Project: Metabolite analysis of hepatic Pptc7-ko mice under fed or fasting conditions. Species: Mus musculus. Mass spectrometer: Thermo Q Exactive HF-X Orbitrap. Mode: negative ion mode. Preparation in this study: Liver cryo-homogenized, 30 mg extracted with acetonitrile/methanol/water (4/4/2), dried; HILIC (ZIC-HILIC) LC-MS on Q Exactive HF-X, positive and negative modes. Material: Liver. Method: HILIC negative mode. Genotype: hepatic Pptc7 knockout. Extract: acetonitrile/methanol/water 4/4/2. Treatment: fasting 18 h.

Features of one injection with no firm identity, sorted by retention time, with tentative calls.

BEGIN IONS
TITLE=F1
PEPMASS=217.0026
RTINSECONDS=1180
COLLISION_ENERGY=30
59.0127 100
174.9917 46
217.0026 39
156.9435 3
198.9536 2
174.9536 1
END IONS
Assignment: Precursor loses C2H2O to 174.9917. Candidate ion formulas, none certain: C4H11O6P2- (80% of fragment height).

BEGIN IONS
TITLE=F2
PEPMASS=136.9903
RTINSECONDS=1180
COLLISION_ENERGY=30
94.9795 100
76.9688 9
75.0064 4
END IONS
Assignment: Reads as inorganic or metal-containing ion. This scan alone may not settle the call.

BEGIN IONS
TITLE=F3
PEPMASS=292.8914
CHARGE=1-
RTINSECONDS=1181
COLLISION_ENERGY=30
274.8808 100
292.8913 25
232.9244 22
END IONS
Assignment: Reads as inorganic or metal-containing ion. This scan alone may not settle the call.

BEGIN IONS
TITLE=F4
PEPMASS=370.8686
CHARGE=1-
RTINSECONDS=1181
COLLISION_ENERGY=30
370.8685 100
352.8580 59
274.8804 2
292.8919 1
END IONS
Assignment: Reads as inorganic or metal-containing ion. This scan alone may not settle the call.

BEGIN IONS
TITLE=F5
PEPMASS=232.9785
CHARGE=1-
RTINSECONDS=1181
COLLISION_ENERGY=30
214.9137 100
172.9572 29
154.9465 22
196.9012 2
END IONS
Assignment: Reads as inorganic or metal-containing ion. The spectrum may be mixed.

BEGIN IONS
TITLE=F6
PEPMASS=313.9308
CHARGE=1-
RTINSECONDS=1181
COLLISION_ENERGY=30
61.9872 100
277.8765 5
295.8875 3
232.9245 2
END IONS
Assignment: Reads as inorganic or metal-containing ion.

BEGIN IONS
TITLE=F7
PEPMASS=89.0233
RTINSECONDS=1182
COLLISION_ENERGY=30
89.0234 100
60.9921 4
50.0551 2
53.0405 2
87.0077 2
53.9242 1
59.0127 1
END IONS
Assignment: Likely formula C3H6O3 ([M-H]-, ion C3H5O3-).

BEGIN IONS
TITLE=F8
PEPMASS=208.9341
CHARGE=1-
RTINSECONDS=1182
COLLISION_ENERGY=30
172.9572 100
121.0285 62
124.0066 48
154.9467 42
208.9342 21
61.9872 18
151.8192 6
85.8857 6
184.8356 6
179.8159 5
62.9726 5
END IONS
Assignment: Reads as metal adduct ion.

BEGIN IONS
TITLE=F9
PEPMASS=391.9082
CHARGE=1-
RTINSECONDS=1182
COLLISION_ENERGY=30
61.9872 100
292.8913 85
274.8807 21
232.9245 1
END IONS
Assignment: Reads as inorganic or metal-containing ion.

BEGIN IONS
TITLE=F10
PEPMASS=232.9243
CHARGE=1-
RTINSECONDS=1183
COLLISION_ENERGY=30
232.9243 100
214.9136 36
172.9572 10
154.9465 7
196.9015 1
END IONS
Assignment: Reads as inorganic or metal-containing ion.

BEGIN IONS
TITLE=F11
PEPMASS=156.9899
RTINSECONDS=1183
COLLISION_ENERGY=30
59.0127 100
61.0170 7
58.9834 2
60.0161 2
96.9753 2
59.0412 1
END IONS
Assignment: Precursor loses H3PO4 to 59.0127. The spectrum may be mixed.

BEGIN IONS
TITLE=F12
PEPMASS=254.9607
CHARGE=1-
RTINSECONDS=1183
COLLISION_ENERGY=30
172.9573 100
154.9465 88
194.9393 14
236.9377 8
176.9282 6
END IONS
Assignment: Reads as inorganic or metal-containing ion. The spectrum may be mixed.

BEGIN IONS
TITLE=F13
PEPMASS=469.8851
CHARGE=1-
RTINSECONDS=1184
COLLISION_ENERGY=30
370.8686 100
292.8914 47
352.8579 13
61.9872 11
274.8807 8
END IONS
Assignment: Reads as inorganic or metal-containing ion.

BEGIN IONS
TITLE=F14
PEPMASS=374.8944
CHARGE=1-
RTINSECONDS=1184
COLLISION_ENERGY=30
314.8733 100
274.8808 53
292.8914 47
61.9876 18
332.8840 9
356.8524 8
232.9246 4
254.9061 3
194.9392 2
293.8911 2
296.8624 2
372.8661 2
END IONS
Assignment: Reads as inorganic or metal-containing ion.

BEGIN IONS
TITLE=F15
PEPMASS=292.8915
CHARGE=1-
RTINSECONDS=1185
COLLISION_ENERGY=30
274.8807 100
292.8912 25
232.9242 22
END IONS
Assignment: Reads as inorganic or metal-containing ion. This scan alone may not settle the call.
